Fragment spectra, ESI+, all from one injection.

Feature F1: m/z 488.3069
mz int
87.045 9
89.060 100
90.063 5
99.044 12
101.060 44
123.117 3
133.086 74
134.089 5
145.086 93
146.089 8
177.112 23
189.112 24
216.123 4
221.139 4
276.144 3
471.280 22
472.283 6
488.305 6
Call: [M+NH4]+ of C21H42O11; best candidate, uncertain: CCOC(=O)CCOCCOCCOCCOCCOCCOCCOCCOCCO. It comes off at 147 s.
Chance of each structure for C21H42O11 [M+NH4]+: 64% CCOC(=O)CCOCCOCCOCCOCCOCCOCCOCCOCCO; 36% not listed
Fragment ions: m/z 87.045 C4H7O2+; m/z 89.060 C4H9O2+; m/z 99.044 C5H7O2+; m/z 101.060 C5H9O2+; m/z 133.086 C6H13O3+; m/z 145.086 C7H13O3+; m/z 177.112 C8H17O4+; m/z 189.112 C9H17O4+; m/z 216.123 C10H18NO4+; m/z 221.139 C10H21O5+; m/z 471.280 C21H43O11+ (NH3 lost); m/z 488.305 C21H46NO11+ precursor

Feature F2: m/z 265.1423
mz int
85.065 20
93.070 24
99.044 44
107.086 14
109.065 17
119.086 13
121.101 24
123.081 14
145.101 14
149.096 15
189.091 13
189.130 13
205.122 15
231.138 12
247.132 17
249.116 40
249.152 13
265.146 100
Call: Mass differences fit H2O to 247.132, C2H4O2 to 205.122. Small ions: 149.096 C10H13O+, 145.101 C11H13+, 123.081 C8H11O+, 121.101 C9H13+, 119.086 C9H11+, 109.065 C7H9O+, 107.086 C8H11+, 99.044 C5H7O2+, 93.070 C7H9+, 85.065 C5H9O+. It comes off at 147 s.

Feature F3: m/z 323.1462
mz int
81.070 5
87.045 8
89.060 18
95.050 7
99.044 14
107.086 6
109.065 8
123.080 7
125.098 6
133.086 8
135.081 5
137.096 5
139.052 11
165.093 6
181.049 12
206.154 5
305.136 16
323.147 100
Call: Likely formula C15H24O6 ([M+Na]+, ion C15H24NaO6+). It comes off at 147 s.
Fragment ions: m/z 81.070 C6H9+; m/z 87.045 C4H7O2+; m/z 89.060 C4H9O2+; m/z 95.050 C6H7O+; m/z 99.044 C5H7O2+; m/z 107.086 C8H11+; m/z 109.065 C7H9O+; m/z 123.080 C8H11O+; m/z 133.086 C6H13O3+; m/z 135.081 C9H11O+; m/z 137.096 C9H13O+; m/z 181.049 C9H9O4+; m/z 305.136 C15H22NaO5+ (H2O lost); m/z 323.147 C15H24NaO6+ precursor

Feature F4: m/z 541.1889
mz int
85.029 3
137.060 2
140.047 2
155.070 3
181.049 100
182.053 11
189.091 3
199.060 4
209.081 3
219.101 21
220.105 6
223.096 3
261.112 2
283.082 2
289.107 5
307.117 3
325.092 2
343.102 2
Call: Likely formula C23H34O13 ([M+Na]+, ion C23H34NaO13+). A better scan would help confirm this. It comes off at 148 s.
Fragment ions: m/z 181.049 C9H9O4+; m/z 199.060 C9H11O5+; m/z 219.101 C13H15O3+; m/z 289.107 C16H17O5+

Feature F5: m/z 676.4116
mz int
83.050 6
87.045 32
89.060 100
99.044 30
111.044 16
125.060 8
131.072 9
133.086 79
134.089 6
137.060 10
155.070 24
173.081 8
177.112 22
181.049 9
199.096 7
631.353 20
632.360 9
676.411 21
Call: Tentative composition C30H62NO15+. It comes off at 149 s.
Chance of each structure for C30H58O15 [M+NH4]+: 12% CCOCCOCCOCCOCCOCCOC1COC2C(OCCOCCOCCOCCOCCOCCO)COC12 (in silico); 88% not listed
Fragment ions: m/z 83.050 C5H7O+; m/z 87.045 C4H7O2+; m/z 89.060 C4H9O2+; m/z 99.044 C5H7O2+; m/z 111.044 C6H7O2+; m/z 125.060 C7H9O2+; m/z 133.086 C6H13O3+; m/z 137.060 C8H9O2+; m/z 155.070 C8H11O3+; m/z 173.081 C8H13O4+; m/z 177.112 C8H17O4+; m/z 181.049 C9H9O4+; m/z 199.096 C10H15O4+; m/z 631.353 C28H55O15+ (C2H7N lost); m/z 676.411 C30H62NO15+ precursor

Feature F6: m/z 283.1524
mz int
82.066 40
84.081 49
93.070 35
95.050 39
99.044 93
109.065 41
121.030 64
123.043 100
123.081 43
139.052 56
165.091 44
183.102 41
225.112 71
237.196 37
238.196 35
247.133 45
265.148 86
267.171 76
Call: Mass differences fit 2 H2O to 247.133. Small ions: 123.081 C8H11O+, 109.065 C7H9O+, 99.044 C5H7O2+, 93.070 C7H9+, 84.081 C5H10N+, 82.066 C5H8N+. Commonly read as 84.081 (lysine or pipecolate immonium), though other structures fit. It comes off at 150 s.

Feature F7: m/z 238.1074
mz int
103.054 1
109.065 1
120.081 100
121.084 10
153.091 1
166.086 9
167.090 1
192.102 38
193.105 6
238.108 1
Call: [M+H]+ of C12H15NO4; best candidate, uncertain: N-lactoyl-phenylalanine, CC(O)C(=O)NC(Cc1ccccc1)C(=O)O. It comes off at 150 s.
Chance of each structure for C12H15NO4 [M+H]+: 60% N-lactoyl-phenylalanine, CC(O)C(=O)NC(Cc1ccccc1)C(=O)O; 7% 3-hydroxypropionyl phenylalanine, O=C(CCO)NC(Cc1ccccc1)C(=O)O; 33% not listed
Fragment ions: m/z 120.081 C8H10N+; m/z 166.086 C9H12NO2+ (C3H4O2 lost); m/z 192.102 C11H14NO2+ (CH2O2 lost); m/z 238.108 C12H16NO4+ precursor

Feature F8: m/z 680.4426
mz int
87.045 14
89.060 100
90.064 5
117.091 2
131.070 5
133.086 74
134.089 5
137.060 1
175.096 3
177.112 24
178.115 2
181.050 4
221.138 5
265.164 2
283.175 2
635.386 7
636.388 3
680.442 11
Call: Likely formula C30H62O15 ([M+NH4]+, ion C30H66NO15+). It comes off at 154 s.
Chance of each structure for C30H62O15 [M+NH4]+: 43% CCOCCOCCOCCOCCOCCOCCOCCOCCOCCOCCOCCOCCOCCOCCO; 17% OCCOCCOCCOCCOCCOCCOCCCCOCCOCCOCCOCCOCCOCCOCCO; 40% not listed
Fragment ions: m/z 87.045 C4H7O2+; m/z 89.060 C4H9O2+; m/z 131.070 C6H11O3+; m/z 133.086 C6H13O3+; m/z 177.112 C8H17O4+; m/z 181.050 C9H9O4+; m/z 221.138 C10H21O5+; m/z 635.386 C28H59O15+ (C2H7N lost); m/z 680.442 C30H66NO15+ precursor

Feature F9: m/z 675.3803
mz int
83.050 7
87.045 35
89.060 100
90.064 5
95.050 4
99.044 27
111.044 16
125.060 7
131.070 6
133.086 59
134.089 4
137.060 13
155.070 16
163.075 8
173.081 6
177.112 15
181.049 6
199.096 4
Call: Tentative composition C30H59O16+. It comes off at 155 s.
Fragment ions: m/z 83.050 C5H7O+; m/z 87.045 C4H7O2+; m/z 89.060 C4H9O2+; m/z 99.044 C5H7O2+; m/z 111.044 C6H7O2+; m/z 125.060 C7H9O2+; m/z 131.070 C6H11O3+; m/z 133.086 C6H13O3+; m/z 137.060 C8H9O2+; m/z 155.070 C8H11O3+; m/z 163.075 C10H11O2+; m/z 173.081 C8H13O4+; m/z 177.112 C8H17O4+; m/z 181.049 C9H9O4+; m/z 199.096 C10H15O4+

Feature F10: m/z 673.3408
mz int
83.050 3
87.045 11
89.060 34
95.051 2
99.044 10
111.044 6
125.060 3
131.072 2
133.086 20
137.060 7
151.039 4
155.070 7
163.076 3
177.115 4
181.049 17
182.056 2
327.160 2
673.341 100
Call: [M+K]+ of C28H58O15, probably HO-PEG14-OH, OCCOCCOCCOCCOCCOCCOCCOCCOCCOCCOCCOCCOCCOCCO. Class: Organooxygen compounds. This ion alone may not settle the call. It comes off at 156 s.
Fragment ions: m/z 83.050 C5H7O+; m/z 87.045 C4H7O2+; m/z 89.060 C4H9O2+ (*CCOCCO); m/z 99.044 C5H7O2+; m/z 111.044 C6H7O2+; m/z 125.060 C7H9O2+; m/z 133.086 C6H13O3+ (*CCOCCOCCO); m/z 137.060 C8H9O2+; m/z 151.039 C8H7O3+; m/z 155.070 C8H11O3+; m/z 163.076 C10H11O2+; m/z 181.049 C9H9O4+; m/z 327.160 C20H23O4+; m/z 673.341 C28H58KO15+ precursor

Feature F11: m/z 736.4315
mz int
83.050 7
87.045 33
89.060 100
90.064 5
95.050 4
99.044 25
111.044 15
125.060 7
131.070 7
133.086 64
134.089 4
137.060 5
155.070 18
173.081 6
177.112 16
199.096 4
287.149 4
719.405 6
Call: Likely formula C32H62O17 ([M+NH4]+, ion C32H66NO17+). It comes off at 156 s.
Chance of each structure for C32H62O17 [M+NH4]+: 12% OCCOCCOCCOCCOCCOCCOCCOC1COC2C(OCCOCCOCCOCCOCCOCCO)COC12 (in silico); 88% not listed
Fragment ions: m/z 83.050 C5H7O+; m/z 87.045 C4H7O2+; m/z 89.060 C4H9O2+; m/z 95.050 C6H7O+; m/z 99.044 C5H7O2+; m/z 111.044 C6H7O2+; m/z 125.060 C7H9O2+; m/z 131.070 C6H11O3+; m/z 133.086 C6H13O3+; m/z 137.060 C8H9O2+; m/z 155.070 C8H11O3+; m/z 173.081 C8H13O4+; m/z 177.112 C8H17O4+; m/z 199.096 C10H15O4+; m/z 719.405 C32H63O17+ (NH3 lost)

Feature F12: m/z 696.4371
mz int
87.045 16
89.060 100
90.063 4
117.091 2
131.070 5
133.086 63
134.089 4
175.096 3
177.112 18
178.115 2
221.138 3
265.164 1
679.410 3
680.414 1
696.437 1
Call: [M+NH4]+ of C30H62O16, probably HO-PEG15-OH, OCCOCCOCCOCCOCCOCCOCCOCCOCCOCCOCCOCCOCCOCCOCCO. It comes off at 157 s.
Chance of each structure for C30H62O16 [M+NH4]+: 89% HO-PEG15-OH, OCCOCCOCCOCCOCCOCCOCCOCCOCCOCCOCCOCCOCCOCCOCCO; 11% not listed
Fragment ions: m/z 87.045 C4H7O2+; m/z 89.060 C4H9O2+ (*CCOCCO); m/z 131.070 C6H11O3+; m/z 133.086 C6H13O3+ (*CCOCCOCCO); m/z 177.112 C8H17O4+ (*CCOCCOCCOCCO); m/z 696.437 C30H66NO16+ precursor

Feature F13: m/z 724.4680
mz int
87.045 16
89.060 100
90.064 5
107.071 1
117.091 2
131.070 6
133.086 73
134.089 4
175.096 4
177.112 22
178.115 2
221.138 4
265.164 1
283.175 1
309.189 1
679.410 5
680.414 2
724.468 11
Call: Tentative composition C32H70NO16+. It comes off at 157 s.
Chance of each structure for C32H66O16 [M+NH4]+: 11% OCCOCCOCCOCCOCCOCCOCCOCCCCOCCOCCOCCOCCOCCOCCOCCO (in silico); 4% CCOCCOCCOCCOCCOCCOCCOCCOCCOCCOCCOCCOCCOCCOCCOCCO; 85% not listed
Fragment ions: m/z 87.045 C4H7O2+; m/z 89.060 C4H9O2+; m/z 131.070 C6H11O3+; m/z 133.086 C6H13O3+; m/z 175.096 C8H15O4+; m/z 177.112 C8H17O4+; m/z 221.138 C10H21O5+; m/z 679.410 C30H63O16+ (C2H7N lost); m/z 724.468 C32H70NO16+ precursor

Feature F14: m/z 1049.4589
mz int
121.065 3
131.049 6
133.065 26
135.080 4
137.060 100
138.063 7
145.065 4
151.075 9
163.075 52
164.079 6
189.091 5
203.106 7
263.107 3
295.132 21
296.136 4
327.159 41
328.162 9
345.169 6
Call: Tentative composition C52H73O22+. It comes off at 159 s.
Chance of each structure for C26H36O11 [2M+H]+: 30% Secoisolariciresinol monoglucoside, COc1cc(CC(CO)C(COC2OC(CO)C(O)C(O)C2O)Cc2ccc(O)c(OC)c2)ccc1O; 3% COc1cc(CC(CO)C(CO)Cc2ccc(OC3OC(CO)C(O)C(O)C3O)c(OC)c2)ccc1O; 67% not listed
Fragment ions: m/z 131.049 C9H7O+; m/z 133.065 C9H9O+; m/z 137.060 C8H9O2+; m/z 151.075 C9H11O2+; m/z 163.075 C10H11O2+; m/z 189.091 C12H13O2+; m/z 203.106 C13H15O2+; m/z 295.132 C19H19O3+; m/z 327.159 C20H23O4+; m/z 345.169 C20H25O5+

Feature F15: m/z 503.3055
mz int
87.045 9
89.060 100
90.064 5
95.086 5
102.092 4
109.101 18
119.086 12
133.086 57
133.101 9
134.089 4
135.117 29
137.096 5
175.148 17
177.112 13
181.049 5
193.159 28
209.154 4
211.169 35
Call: [M+H]+ of C22H46O12; probably undecaethylene glycol, OCCOCCOCCOCCOCCOCCOCCOCCOCCOCCOCCO or a near isomer. It comes off at 160 s.
Chance of each structure for C22H46O12 [M+H]+: 44% undecaethylene glycol, OCCOCCOCCOCCOCCOCCOCCOCCOCCOCCOCCO; 56% not listed
Fragment ions: m/z 87.045 C4H7O2+; m/z 89.060 C4H9O2+; m/z 95.086 C7H11+; m/z 109.101 C8H13+; m/z 119.086 C9H11+; m/z 133.086 C6H13O3+; m/z 133.101 C10H13+; m/z 135.117 C10H15+; m/z 137.096 C9H13O+; m/z 175.148 C13H19+; m/z 177.112 C8H17O4+; m/z 181.049 C9H9O4+; m/z 193.159 C13H21O+; m/z 209.154 C13H21O2+; m/z 211.169 C13H23O2+

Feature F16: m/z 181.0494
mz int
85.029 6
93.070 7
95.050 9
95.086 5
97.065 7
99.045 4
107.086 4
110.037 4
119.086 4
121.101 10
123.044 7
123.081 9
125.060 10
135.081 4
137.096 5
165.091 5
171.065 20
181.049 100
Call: The ion is C9H9O4+. It comes off at 160 s.

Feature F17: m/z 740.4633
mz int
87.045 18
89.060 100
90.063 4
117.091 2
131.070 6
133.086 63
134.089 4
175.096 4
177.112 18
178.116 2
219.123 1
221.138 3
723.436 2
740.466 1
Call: [M+NH4]+ of C32H66O17, probably HO-PEG16-OH, OCCOCCOCCOCCOCCOCCOCCOCCOCCOCCOCCOCCOCCOCCOCCOCCO. It comes off at 160 s.
Chance of each structure for C32H66O17 [M+NH4]+: 84% HO-PEG16-OH, OCCOCCOCCOCCOCCOCCOCCOCCOCCOCCOCCOCCOCCOCCOCCOCCO; 16% not listed
Fragment ions: m/z 87.045 C4H7O2+; m/z 89.060 C4H9O2+ (*CCOCCO); m/z 131.070 C6H11O3+; m/z 133.086 C6H13O3+ (*CCOCCOCCO); m/z 177.112 C8H17O4+ (*CCOCCOCCOCCO); m/z 740.466 C32H70NO17+ precursor

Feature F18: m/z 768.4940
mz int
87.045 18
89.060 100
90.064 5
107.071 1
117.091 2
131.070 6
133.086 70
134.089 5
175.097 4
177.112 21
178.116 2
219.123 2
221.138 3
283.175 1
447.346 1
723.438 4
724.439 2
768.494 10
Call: Likely formula C34H70O17 ([M+NH4]+, ion C34H74NO17+). Class: Organooxygen compounds. It comes off at 161 s.
Chance of each structure for C34H70O17 [M+NH4]+: 7% CCC(CO)(COCCOCCOCCOCCOCCOCCOCCO)COCCOCCOCCOCCOCCOCCOCCO (in silico); 4% CCC(COCCOCCOCCOCCO)(COCCOCCOCCOCCOCCO)COCCOCCOCCOCCOCCO (in silico); 89% not listed
Fragment ions: m/z 87.045 C4H7O2+; m/z 89.060 C4H9O2+; m/z 131.070 C6H11O3+; m/z 133.086 C6H13O3+; m/z 177.112 C8H17O4+; m/z 768.494 C34H74NO17+ precursor

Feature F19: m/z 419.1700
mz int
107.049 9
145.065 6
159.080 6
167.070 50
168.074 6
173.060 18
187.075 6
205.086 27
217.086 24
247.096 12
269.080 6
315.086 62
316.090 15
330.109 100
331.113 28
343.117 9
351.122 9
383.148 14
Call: [M+H]+ of C22H26O8; probably syringaresinol, COc1cc(C2OCC3C(c4cc(OC)c(O)c(OC)c4)OCC23)cc(OC)c1O or a near isomer. It comes off at 162 s.
Chance of each structure for C22H26O8 [M+H]+: 44% syringaresinol, COc1cc(C2OCC3C(c4cc(OC)c(O)c(OC)c4)OCC23)cc(OC)c1O; 56% not listed
Fragment ions: m/z 107.049 C7H7O+; m/z 145.065 C10H9O+; m/z 159.080 C11H11O+; m/z 167.070 C9H11O3+; m/z 173.060 C11H9O2+; m/z 187.075 C12H11O2+; m/z 205.086 C12H13O3+; m/z 217.086 C13H13O3+; m/z 247.096 C14H15O4+; m/z 269.080 C16H13O4+; m/z 315.086 C17H15O6+; m/z 330.109 C18H18O6+•; m/z 343.117 C19H19O6+ (C3H8O2 lost); m/z 351.122 C21H19O5+ (CH8O3 lost); m/z 383.148 C22H23O6+ (2 H2O lost)

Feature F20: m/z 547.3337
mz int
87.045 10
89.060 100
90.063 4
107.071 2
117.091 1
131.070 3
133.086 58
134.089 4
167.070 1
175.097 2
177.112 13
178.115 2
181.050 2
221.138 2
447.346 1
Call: [M+H]+ of C24H50O13, probably dodecaethylene glycol, OCCOCCOCCOCCOCCOCCOCCOCCOCCOCCOCCOCCO. It comes off at 162 s.
Chance of each structure for C24H50O13 [M+H]+: 84% dodecaethylene glycol, OCCOCCOCCOCCOCCOCCOCCOCCOCCOCCOCCOCCO; 16% not listed
Fragment ions: m/z 87.045 C4H7O2+; m/z 89.060 C4H9O2+ (*CCOCCO); m/z 133.086 C6H13O3+ (*CCOCCOCCO); m/z 177.112 C8H17O4+ (*CCOCCOCCOCCO)

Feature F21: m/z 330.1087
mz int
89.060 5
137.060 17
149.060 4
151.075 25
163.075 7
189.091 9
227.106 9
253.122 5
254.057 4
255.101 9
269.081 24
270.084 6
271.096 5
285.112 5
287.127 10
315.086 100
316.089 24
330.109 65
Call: Reads as metal adduct ion. It comes off at 163 s.

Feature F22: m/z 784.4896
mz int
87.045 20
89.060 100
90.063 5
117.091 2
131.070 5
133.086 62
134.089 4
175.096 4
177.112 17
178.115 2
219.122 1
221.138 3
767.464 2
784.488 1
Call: [M+NH4]+ of C34H70O18, probably HO-PEG17-OH, OCCOCCOCCOCCOCCOCCOCCOCCOCCOCCOCCOCCOCCOCCOCCOCCOCCO. It comes off at 163 s.
Chance of each structure for C34H70O18 [M+NH4]+: 87% HO-PEG17-OH, OCCOCCOCCOCCOCCOCCOCCOCCOCCOCCOCCOCCOCCOCCOCCOCCOCCO; 13% not listed
Fragment ions: m/z 87.045 C4H7O2+; m/z 89.060 C4H9O2+ (*CCOCCO); m/z 131.070 C6H11O3+; m/z 133.086 C6H13O3+ (*CCOCCOCCO); m/z 175.096 C8H15O4+; m/z 177.112 C8H17O4+ (*CCOCCOCCOCCO); m/z 784.488 C34H74NO18+ precursor

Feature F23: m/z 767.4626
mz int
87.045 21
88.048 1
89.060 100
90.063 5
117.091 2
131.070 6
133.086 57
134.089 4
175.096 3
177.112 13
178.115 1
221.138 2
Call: [M+H]+ of C34H70O18, probably HO-PEG17-OH, OCCOCCOCCOCCOCCOCCOCCOCCOCCOCCOCCOCCOCCOCCOCCOCCOCCO. It comes off at 164 s.
Chance of each structure for C34H70O18 [M+H]+: 80% HO-PEG17-OH, OCCOCCOCCOCCOCCOCCOCCOCCOCCOCCOCCOCCOCCOCCOCCOCCOCCO; 20% not listed
Fragment ions: m/z 87.045 C4H7O2+; m/z 89.060 C4H9O2+ (*CCOCCO); m/z 131.070 C6H11O3+; m/z 133.086 C6H13O3+ (*CCOCCOCCO); m/z 177.112 C8H17O4+ (*CCOCCOCCOCCO)

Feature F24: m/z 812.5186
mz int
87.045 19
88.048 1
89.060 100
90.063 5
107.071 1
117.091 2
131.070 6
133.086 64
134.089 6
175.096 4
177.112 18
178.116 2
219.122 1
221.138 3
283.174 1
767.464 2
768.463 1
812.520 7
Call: Likely formula C36H74O18 ([M+NH4]+, ion C36H78NO18+). A better scan would help confirm this. It comes off at 164 s.
Chance of each structure for C36H74O18 [M+NH4]+: 26% CCC(COCCOCCOCCOCCOCCO)(COCCOCCOCCOCCOCCO)COCCOCCOCCOCCOCCO; 3% CCC(COCCOCCOCCOCCO)(COCCOCCOCCOCCO)COCCOCCOCCOCCOCCOCCOCCO (in silico); 3% CCC(CO)(COCCOCCOCCOCCOCCOCCOCCO)COCCOCCOCCOCCOCCOCCOCCOCCO (in silico); 68% not listed
Fragment ions: m/z 87.045 C4H7O2+; m/z 89.060 C4H9O2+; m/z 131.070 C6H11O3+; m/z 133.086 C6H13O3+; m/z 177.112 C8H17O4+; m/z 812.520 C36H78NO18+ precursor

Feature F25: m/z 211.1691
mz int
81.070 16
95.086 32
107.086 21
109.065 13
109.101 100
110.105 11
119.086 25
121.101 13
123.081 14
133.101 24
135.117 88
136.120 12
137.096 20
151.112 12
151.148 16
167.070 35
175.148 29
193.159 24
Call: Likely formula C13H22O2 ([M+H]+, ion C13H23O2+). It comes off at 165 s.
Fragment ions: m/z 81.070 C6H9+; m/z 95.086 C7H11+; m/z 107.086 C8H11+; m/z 109.065 C7H9O+; m/z 109.101 C8H13+; m/z 121.101 C9H13+ (C4H10O2 lost); m/z 123.081 C8H11O+ (C5H12O lost); m/z 133.101 C10H13+ (C3H10O2 lost); m/z 135.117 C10H15+ (C3H8O2 lost); m/z 137.096 C9H13O+ (C4H10O lost); m/z 151.112 C10H15O+ (C3H8O lost); m/z 151.148 C11H19+ (C2H4O2 lost); m/z 175.148 C13H19+ (2 H2O lost); m/z 193.159 C13H21O+ (H2O lost)

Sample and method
Listed for the study as a whole: Homo sapiens, environmental samples
Mass spectrometer: Orbitrap (Q-Exactive)
Study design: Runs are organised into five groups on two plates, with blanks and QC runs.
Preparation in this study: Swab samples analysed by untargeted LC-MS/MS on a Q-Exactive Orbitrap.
Material: swab
